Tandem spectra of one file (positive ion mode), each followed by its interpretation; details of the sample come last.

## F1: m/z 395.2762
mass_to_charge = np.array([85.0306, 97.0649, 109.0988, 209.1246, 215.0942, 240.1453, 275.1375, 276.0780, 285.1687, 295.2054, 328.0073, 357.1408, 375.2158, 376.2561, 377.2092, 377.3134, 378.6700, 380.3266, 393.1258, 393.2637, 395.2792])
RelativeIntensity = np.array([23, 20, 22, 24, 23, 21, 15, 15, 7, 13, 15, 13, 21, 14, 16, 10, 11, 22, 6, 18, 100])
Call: Best ion formula, uncertain: C21H40NaO5+. This ion alone may not settle the call. Elutes at 347 s.

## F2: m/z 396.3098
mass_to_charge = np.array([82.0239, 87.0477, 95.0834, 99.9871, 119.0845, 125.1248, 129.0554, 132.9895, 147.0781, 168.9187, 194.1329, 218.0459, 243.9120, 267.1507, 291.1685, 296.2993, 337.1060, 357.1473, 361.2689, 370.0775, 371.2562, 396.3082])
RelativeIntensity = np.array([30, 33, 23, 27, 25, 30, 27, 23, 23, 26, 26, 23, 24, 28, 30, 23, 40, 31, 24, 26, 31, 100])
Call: Best ion formula, uncertain: C23H42NO4+. A better scan would help confirm this. Much of the strong signal is not assigned to this ion. Elutes at 345 s.

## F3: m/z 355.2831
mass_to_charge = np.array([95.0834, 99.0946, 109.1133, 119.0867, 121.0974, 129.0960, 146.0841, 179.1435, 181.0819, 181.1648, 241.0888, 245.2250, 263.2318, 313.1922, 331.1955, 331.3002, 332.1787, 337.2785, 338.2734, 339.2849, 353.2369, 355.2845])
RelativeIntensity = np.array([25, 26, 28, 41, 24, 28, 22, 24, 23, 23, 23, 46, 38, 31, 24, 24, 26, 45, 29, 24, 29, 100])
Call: Tentatively the lipid MG 18:2 (C21H38O4, [M+H]+). Much of the strong signal is not assigned to this ion. Elutes at 346 s.

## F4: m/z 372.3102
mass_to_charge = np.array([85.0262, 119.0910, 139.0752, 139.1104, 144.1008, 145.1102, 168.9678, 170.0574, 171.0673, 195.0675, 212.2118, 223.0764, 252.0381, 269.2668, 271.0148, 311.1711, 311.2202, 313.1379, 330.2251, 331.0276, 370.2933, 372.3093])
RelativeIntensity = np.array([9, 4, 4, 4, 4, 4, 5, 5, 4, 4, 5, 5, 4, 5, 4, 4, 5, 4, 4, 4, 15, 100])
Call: Best ion formula, uncertain: C21H42NO4+. A better scan would help confirm this. Elutes at 344 s.

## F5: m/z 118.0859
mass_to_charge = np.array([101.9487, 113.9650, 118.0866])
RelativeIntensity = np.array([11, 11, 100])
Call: Best ion formula, uncertain: C5H12NO2+. A better scan would help confirm this. Elutes at 335 s.

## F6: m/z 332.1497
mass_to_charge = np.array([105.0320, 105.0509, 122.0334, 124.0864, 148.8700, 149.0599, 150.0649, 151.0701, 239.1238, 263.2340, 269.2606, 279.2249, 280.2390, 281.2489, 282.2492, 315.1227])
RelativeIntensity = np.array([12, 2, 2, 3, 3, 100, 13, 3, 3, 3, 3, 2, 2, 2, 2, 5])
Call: [M+NH4]+ of C18H18O5, probably Diethylene glycol dibenzoate, O=C(OCCOCCOC(=O)c1ccccc1)c1ccccc1. A better scan would help confirm this. Elutes at 335 s.
Fragment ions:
  315.1227 C18H19O5+ (NH3 lost)
  149.0599 C9H9O2+ (*CCOC(=O)c1ccccc1)
  105.0320 C7H5O+ benzoyl
Possible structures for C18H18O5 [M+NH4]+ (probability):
  Diethylene glycol dibenzoate, O=C(OCCOCCOC(=O)c1ccccc1)c1ccccc1: 0.73
  none of these: 0.27

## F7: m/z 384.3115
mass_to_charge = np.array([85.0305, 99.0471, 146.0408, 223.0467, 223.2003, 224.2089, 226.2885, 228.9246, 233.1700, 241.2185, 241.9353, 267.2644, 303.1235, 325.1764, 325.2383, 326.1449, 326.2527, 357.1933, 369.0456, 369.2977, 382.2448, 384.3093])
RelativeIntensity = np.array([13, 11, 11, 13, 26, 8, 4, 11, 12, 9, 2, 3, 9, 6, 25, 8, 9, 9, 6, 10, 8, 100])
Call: The ion is C22H42NO4+. A better scan would help confirm this. Elutes at 349 s.

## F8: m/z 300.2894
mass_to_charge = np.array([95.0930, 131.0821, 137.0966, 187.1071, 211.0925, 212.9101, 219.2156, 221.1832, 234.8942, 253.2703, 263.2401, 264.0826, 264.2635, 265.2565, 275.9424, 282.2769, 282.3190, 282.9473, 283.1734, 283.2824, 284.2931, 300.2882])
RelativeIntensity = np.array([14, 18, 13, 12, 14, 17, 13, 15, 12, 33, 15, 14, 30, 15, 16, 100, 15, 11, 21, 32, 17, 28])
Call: The ion is C18H38NO2+. Much of the strong signal is not assigned to this ion. Elutes at 339 s.

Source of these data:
Source: Homo sapiens
Acquired on: maXis
Method: C18 positive ESI, maXis Q-TOF
Clinical group: healthy
Time: week 4
Material: skin swab, Armpit
Treatment: common beauty products applied
Title: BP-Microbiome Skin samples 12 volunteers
